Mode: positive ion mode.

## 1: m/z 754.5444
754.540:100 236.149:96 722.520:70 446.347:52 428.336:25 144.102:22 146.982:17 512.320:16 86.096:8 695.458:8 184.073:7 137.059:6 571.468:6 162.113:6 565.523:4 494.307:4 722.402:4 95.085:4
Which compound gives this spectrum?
Losses from the precursor: CH4O to 722.520. Low-mass fragments fit 162.113 C7H16NO3+, 144.102 C7H14NO2+, 86.096 C5H12N+. Candidate ion formulas, none certain: C40H77NNaO10+, score 0.25. RT = 456 s

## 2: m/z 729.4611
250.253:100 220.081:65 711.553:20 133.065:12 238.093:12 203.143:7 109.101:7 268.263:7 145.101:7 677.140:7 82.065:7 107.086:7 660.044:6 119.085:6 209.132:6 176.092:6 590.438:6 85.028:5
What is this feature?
Low-mass fragments fit 145.101 C11H13+, 119.085 C9H11+, 109.101 C8H13+, 107.086 C8H11+, 85.028 C4H5O2+, 82.065 C5H8N+. RT = 457 s

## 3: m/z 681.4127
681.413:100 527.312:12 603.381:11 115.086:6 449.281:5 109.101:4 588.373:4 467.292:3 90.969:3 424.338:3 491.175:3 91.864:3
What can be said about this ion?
Likely formula C42H58O6 ([M+Na]+, ion C42H58NaO6+). This scan alone may not settle the call. RT = 459 s.
Fragment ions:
  m/z 681.413 precursor
  m/z 527.312 C33H44NaO4+ (loss of C9H14O2)
  m/z 467.292 C31H40NaO2+
  m/z 449.281 C31H38NaO+
  m/z 109.101 C8H13+
Chance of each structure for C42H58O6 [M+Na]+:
  Fucoxanthin, CC(=O)OC1CC(C)(C)C(=C=CC(C)=CC=CC(C)=CC=CC=C(C)C=CC=C(C)C(=O)CC23OC2(C)CC(O)CC3(C)C)C(C)(O)C1 0.18
  CC(=O)OC1=CC(C)(O)C(=CCC(C)=CC=CC(C)=CC=CC=C(C)C=CC=C(C)C(=O)CC23OC2(C)CC(O)CC3(C)C)C(C)(C)C1 0.03
  none of these 0.79

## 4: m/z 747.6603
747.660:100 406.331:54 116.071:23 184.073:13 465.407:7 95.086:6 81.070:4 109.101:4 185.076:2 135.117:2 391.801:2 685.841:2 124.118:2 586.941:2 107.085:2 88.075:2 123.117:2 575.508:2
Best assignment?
Low-mass fragments fit 116.071 C5H10NO2+, 109.101 C8H13+, 95.086 C7H11+, 81.070 C6H9+. Candidate ion formulas, none certain: C46H87N2O5+, score 0.42. RT = 466 s

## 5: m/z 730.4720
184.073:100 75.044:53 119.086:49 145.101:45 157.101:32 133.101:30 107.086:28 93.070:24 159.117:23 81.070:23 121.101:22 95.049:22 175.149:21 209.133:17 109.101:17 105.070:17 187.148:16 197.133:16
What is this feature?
Low-mass fragments fit 159.117 C12H15+, 157.101 C12H13+, 145.101 C11H13+, 133.101 C10H13+, 121.101 C9H13+, 119.086 C9H11+, 109.101 C8H13+, 107.086 C8H11+, 105.070 C8H9+, 95.049 C6H7O+, 93.070 C7H9+, 81.070 C6H9+, 75.044 C3H7O2+. RT = 467 s

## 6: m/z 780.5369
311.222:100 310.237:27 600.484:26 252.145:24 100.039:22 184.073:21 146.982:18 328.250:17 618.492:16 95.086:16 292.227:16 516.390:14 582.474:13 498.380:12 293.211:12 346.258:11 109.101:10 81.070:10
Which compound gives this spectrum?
Low-mass fragments fit 109.101 C8H13+, 100.039 C4H6NO2+, 95.086 C7H11+, 81.070 C6H9+. RT = 469 s

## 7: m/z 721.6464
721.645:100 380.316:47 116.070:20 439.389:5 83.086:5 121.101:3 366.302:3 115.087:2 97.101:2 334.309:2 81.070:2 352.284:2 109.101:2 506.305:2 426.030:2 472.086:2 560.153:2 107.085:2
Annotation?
Low-mass fragments fit 121.101 C9H13+, 116.070 C5H10NO2+, 115.087 C5H11N2O+, 97.101 C7H13+, 83.086 C6H11+. Candidate ion formulas, none certain: C44H85N2O5+, score 0.43. RT = 470 s

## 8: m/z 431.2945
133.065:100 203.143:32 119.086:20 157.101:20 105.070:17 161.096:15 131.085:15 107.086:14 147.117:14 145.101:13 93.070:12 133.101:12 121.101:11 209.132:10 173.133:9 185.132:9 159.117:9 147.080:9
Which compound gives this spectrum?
Likely formula C30H38O2 ([M+H]+, ion C30H39O2+). RT = 472 s.
Fragment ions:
  m/z 209.132 C16H17+
  m/z 203.143 C14H19O+
  m/z 185.132 C14H17+
  m/z 173.133 C13H17+
  m/z 161.096 C11H13O+
  m/z 159.117 C12H15+
  m/z 157.101 C12H13+
  m/z 147.117 C11H15+
  m/z 147.080 C10H11O+
  m/z 145.101 C11H13+
  m/z 133.101 C10H13+
  m/z 133.065 C9H9O+
  m/z 131.085 C10H11+
  m/z 121.101 C9H13+
  m/z 119.086 C9H11+
  m/z 107.086 C8H11+
  m/z 105.070 C8H9+
  m/z 93.070 C7H9+
Chance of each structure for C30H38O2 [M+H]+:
  CC(C=O)=CC=CC(C)=CC=CC=C(C)C=CC=C(C)C=CC1=C(C)C(=O)CCC1(C)C (in silico) 0.14
  none of these 0.86

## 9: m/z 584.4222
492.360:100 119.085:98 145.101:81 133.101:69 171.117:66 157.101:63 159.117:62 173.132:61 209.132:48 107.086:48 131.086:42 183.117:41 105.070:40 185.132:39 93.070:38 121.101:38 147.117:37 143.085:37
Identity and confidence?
Low-mass fragments fit 173.132 C13H17+, 171.117 C13H15+, 159.117 C12H15+, 157.101 C12H13+, 147.117 C11H15+, 145.101 C11H13+, 143.085 C11H11+, 133.101 C10H13+, 131.086 C10H11+, 121.101 C9H13+, 119.085 C9H11+, 107.086 C8H11+, 105.070 C8H9+, 93.070 C7H9+. Candidate ion formulas, none certain: C36H59NO3P+, score 0.09. RT = 486 s

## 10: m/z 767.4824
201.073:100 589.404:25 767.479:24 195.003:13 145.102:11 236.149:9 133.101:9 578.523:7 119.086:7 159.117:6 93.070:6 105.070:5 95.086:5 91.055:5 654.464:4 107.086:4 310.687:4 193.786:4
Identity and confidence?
Likely formula C47H68O7 ([M+Na]+, ion C47H68NaO7+). Class: Prenol lipids. RT = 500 s.
Fragment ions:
  m/z 767.479 precursor
  m/z 201.073 C7H14NaO5+
  m/z 159.117 C12H15+
  m/z 145.102 C11H13+
  m/z 133.101 C10H13+
  m/z 119.086 C9H11+
  m/z 107.086 C8H11+
  m/z 105.070 C8H9+
  m/z 95.086 C7H11+
  m/z 93.070 C7H9+
  m/z 91.055 C7H7+

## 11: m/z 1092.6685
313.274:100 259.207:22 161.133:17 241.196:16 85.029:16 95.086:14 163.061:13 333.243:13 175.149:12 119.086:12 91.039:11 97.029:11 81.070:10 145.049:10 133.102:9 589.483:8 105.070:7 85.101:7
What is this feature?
Low-mass fragments fit 161.133 C12H17+, 133.102 C10H13+, 119.086 C9H11+, 105.070 C8H9+, 97.029 C5H5O2+, 95.086 C7H11+, 91.039 C3H7O3+, 85.101 C6H13+, 85.029 C4H5O2+, 81.070 C6H9+. RT = 510 s

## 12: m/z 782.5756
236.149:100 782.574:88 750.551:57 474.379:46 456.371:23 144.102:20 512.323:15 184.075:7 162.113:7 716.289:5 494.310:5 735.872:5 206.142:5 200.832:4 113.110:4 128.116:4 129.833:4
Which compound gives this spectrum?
Losses from the precursor: CH4O to 750.551. Low-mass fragments fit 162.113 C7H16NO3+, 144.102 C7H14NO2+. RT = 515 s

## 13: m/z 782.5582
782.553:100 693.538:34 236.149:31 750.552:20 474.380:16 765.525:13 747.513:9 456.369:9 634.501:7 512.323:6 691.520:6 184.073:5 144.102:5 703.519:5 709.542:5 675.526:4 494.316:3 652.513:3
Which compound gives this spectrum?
Tentative composition C42H80NNaO8P+. The selected precursor is its M+2 isotope peak. RT = 519 s

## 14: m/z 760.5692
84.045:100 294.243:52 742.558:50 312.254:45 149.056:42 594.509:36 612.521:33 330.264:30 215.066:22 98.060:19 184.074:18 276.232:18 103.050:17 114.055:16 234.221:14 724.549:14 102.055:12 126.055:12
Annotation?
Losses from the precursor: H2O to 742.558, 2 H2O to 724.549. Low-mass fragments fit 126.055 C6H8NO2+, 114.055 C5H8NO2+, 103.050 C3H7N2O2+, 102.055 C4H8NO2+, 98.060 C5H8NO+, 84.045 C4H6NO+. Often a marker: 84.045 (glutamate or glutamine fragment); isomers are possible. RT = 520 s

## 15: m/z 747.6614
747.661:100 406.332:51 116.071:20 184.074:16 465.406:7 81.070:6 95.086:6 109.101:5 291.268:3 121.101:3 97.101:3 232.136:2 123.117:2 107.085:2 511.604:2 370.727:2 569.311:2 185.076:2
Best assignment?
Low-mass fragments fit 121.101 C9H13+, 116.071 C5H10NO2+, 109.101 C8H13+, 95.086 C7H11+, 81.070 C6H9+. RT = 522 s

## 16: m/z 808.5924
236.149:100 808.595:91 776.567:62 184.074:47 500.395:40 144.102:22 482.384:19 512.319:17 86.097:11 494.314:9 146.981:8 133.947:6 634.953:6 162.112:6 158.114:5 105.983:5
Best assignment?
Losses from the precursor: CH4O to 776.567. Low-mass fragments fit 144.102 C7H14NO2+, 86.097 C5H12N+. RT = 522 s

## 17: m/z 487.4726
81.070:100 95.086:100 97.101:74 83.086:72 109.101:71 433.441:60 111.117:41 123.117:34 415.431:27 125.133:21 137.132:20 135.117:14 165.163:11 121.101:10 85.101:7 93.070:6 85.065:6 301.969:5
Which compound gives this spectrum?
Tentatively triacontane-1,3,27,29-tetrol, CC(O)CC(O)CCCCCCCCCCCCCCCCCCCCCCCC(O)CCO or a related isomer (C30H62O4, [M+H]+). Class: Fatty Acyls. RT = 524 s.
Fragment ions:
  m/z 433.441 C30H57O+ (loss of 3 H2O)
  m/z 415.431 C30H55+ (loss of H8O4)
  m/z 165.163 C12H21+
  m/z 137.132 C10H17+
  m/z 135.117 C10H15+
  m/z 125.133 C9H17+
  m/z 123.117 C9H15+
  m/z 121.101 C9H13+
  m/z 111.117 C8H15+
  m/z 109.101 C8H13+
  m/z 97.101 C7H13+
  m/z 95.086 C7H11+
  m/z 93.070 C7H9+
  m/z 85.101 C6H13+
  m/z 85.065 C5H9O+
  m/z 83.086 C6H11+
  m/z 81.070 C6H9+
Chance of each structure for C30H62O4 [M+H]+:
  triacontane-1,3,27,29-tetrol, CC(O)CC(O)CCCCCCCCCCCCCCCCCCCCCCCC(O)CCO 0.21
  none of these 0.79

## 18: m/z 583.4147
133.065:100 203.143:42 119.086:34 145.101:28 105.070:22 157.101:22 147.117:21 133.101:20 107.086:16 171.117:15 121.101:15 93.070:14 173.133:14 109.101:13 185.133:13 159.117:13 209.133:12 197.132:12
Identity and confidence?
Tentatively 4',4'-dihydroxyechinenone, CC(C=CC=C(C)C=CC1=C(C)C(=O)CCC1(C)C)=CC=CC=C(C)C=CC=C(C)C=CC1=C(C)C(O)(O)CCC1(C)C or a related isomer (C40H54O3, [M+H]+). Class: Prenol lipids. RT = 525 s.
Fragment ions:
  m/z 209.133 C16H17+
  m/z 203.143 C14H19O+
  m/z 197.132 C15H17+
  m/z 185.133 C14H17+
  m/z 173.133 C13H17+
  m/z 171.117 C13H15+
  m/z 159.117 C12H15+
  m/z 157.101 C12H13+
  m/z 147.117 C11H15+
  m/z 145.101 C11H13+
  m/z 133.101 C10H13+
  m/z 133.065 C9H9O+
  m/z 121.101 C9H13+
  m/z 119.086 C9H11+
  m/z 109.101 C8H13+
  m/z 107.086 C8H11+
  m/z 105.070 C8H9+
  m/z 93.070 C7H9+
Chance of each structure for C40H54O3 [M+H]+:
  4',4'-dihydroxyechinenone, CC(C=CC=C(C)C=CC1=C(C)C(=O)CCC1(C)C)=CC=CC=C(C)C=CC=C(C)C=CC1=C(C)C(O)(O)CCC1(C)C 0.12
  CC(C=CC=C(C)C=CC=C(C)C=CC(O)C(C)(C)O)=CC=CC=C(C)C=CC=C(C)C=CC1=C(C)C(=O)CCC1(C)C 0.03
  none of these 0.85

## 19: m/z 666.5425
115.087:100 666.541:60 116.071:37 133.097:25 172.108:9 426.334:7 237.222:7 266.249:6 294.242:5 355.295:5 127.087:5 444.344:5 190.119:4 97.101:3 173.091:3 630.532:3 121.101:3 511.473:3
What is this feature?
Tentative composition C38H72N3O6+. RT = 526 s.
Fragment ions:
  m/z 666.541 precursor
  m/z 444.344 C23H46N3O5+
  m/z 426.334 C23H44N3O4+
  m/z 355.295 C20H39N2O3+
  m/z 237.222 C16H29O+
  m/z 190.119 C7H16N3O3+
  m/z 172.108 C7H14N3O2+
  m/z 133.097 C5H13N2O2+
  m/z 127.087 C6H11N2O+
  m/z 116.071 C5H10NO2+
  m/z 115.087 C5H11N2O+

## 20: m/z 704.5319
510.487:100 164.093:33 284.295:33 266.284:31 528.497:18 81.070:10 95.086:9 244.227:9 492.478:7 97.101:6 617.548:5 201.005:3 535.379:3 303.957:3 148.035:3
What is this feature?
Tentatively Alpha-Galactouronosylceramide II, CCCCCCCCCCCCCCCC(O)C(COC1OC(C(=O)O)C(O)C(O)C1O)NC(=O)C(O)CCCCCCCCCCCC or a related isomer (C38H73NO10, [M+H]+). Class: Sphingolipids. RT = 528 s.
Fragment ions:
  m/z 528.497 C32H66NO4+ (loss of C6H8O6)
  m/z 510.487 C32H64NO3+ (loss of C6H10O7)
  m/z 492.478 C32H62NO2+
  m/z 284.295 C18H38NO+
  m/z 266.284 C18H36N+
  m/z 244.227 C14H30NO2+
  m/z 97.101 C7H13+
  m/z 95.086 C7H11+
  m/z 81.070 C6H9+
Chance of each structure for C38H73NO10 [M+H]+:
  Alpha-Galactouronosylceramide II, CCCCCCCCCCCCCCCC(O)C(COC1OC(C(=O)O)C(O)C(O)C1O)NC(=O)C(O)CCCCCCCCCCCC 0.67
  none of these 0.33

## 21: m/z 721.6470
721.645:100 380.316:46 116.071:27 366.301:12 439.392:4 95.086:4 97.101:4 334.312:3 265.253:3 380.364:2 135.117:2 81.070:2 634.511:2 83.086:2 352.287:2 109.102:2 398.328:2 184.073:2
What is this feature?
Low-mass fragments fit 135.117 C10H15+, 116.071 C5H10NO2+, 97.101 C7H13+, 95.086 C7H11+. Candidate ion formulas, none certain: C44H85N2O5+, score 0.16. RT = 529 s

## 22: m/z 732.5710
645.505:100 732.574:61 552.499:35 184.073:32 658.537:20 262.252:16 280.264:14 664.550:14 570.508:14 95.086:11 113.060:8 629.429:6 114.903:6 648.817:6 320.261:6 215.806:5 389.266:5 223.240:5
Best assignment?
Low-mass fragments fit 113.060 C6H9O2+, 95.086 C7H11+. RT = 530 s

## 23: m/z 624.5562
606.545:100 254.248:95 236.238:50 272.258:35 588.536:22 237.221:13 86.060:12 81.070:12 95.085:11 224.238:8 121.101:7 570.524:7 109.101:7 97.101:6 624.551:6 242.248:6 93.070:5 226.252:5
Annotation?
Probably Cer 38:2;O4, C38H73NO5, as [M+H]+. RT = 531 s.
Fragment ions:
  m/z 624.551 precursor
  m/z 606.545 C38H72NO4+ (loss of H2O)
  m/z 588.536 C38H70NO3+ (loss of 2 H2O)
  m/z 570.524 C38H68NO2+ (loss of 3 H2O)
  m/z 272.258 C16H34NO2+
  m/z 254.248 C16H32NO+
  m/z 242.248 C15H32NO+
  m/z 237.221 C16H29O+
  m/z 236.238 C16H30N+
  m/z 226.252 C15H32N+
  m/z 224.238 C15H30N+
  m/z 121.101 C9H13+
  m/z 109.101 C8H13+
  m/z 97.101 C7H13+
  m/z 95.085 C7H11+
  m/z 93.070 C7H9+
  m/z 86.060 C4H8NO+
  m/z 81.070 C6H9+

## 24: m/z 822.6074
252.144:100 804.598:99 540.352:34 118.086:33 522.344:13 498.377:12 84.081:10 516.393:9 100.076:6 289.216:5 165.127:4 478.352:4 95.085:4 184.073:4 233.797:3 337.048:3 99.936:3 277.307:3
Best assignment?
Losses from the precursor: H2O to 804.598. Low-mass fragments fit 118.086 C5H12NO2+, 100.076 C5H10NO+, 84.081 C5H10N+. RT = 535 s

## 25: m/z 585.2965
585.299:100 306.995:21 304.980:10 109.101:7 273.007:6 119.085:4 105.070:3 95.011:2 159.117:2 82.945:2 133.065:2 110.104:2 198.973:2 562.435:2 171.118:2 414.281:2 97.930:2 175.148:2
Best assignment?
Low-mass fragments fit 159.117 C12H15+, 119.085 C9H11+, 109.101 C8H13+, 105.070 C8H9+. RT = 538 s

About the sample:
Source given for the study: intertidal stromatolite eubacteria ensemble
Mass spectrometer: Q Exactive
Preparation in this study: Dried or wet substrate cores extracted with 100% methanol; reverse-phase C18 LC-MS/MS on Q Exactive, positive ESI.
This injection: extract: methanol (100%); method: C18 reverse phase, positive ESI, Q Exactive; material: stromatolite substrate core; core depth: top; time: day 2; setting: Lower of pool
Data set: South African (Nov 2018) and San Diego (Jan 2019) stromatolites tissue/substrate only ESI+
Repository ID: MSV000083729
